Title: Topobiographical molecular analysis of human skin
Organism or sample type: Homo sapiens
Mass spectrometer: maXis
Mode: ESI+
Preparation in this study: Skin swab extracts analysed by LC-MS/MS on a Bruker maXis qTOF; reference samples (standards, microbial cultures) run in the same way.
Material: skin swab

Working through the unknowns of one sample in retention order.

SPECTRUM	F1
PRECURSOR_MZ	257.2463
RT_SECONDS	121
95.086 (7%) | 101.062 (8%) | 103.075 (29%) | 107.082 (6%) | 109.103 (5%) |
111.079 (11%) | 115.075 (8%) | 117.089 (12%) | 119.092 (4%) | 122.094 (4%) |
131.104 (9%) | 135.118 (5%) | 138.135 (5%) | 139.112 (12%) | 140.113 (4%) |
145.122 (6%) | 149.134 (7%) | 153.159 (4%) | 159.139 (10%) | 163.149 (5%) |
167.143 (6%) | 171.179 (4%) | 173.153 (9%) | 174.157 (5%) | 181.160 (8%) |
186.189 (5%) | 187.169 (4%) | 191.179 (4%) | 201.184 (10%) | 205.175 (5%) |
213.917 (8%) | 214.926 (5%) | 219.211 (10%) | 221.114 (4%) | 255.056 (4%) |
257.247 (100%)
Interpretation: Ion formula probably C16H33O2+.

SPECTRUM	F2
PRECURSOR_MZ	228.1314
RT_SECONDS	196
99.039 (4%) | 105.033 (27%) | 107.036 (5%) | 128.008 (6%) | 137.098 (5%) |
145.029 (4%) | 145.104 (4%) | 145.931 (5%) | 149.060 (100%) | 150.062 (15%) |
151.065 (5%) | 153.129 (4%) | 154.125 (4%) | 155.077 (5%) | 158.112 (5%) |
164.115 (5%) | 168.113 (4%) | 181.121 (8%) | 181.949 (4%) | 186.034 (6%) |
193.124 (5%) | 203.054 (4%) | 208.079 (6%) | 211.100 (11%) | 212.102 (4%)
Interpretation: Ion formula probably C12H19O4+. What was isolated is the M+1 isotope of that ion. Confidence 0.61.

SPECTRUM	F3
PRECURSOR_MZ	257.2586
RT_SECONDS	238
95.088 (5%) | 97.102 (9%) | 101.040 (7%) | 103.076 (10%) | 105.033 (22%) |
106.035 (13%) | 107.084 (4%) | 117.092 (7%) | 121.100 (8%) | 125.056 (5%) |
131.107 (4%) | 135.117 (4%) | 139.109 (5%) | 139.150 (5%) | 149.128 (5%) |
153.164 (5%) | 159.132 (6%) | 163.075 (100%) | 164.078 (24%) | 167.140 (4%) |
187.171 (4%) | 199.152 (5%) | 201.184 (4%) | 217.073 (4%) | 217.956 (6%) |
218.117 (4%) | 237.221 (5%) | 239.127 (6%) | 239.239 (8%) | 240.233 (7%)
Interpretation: The ion is C15H33N2O+. A better scan would help confirm this. Much of the strong signal is not assigned to this ion.
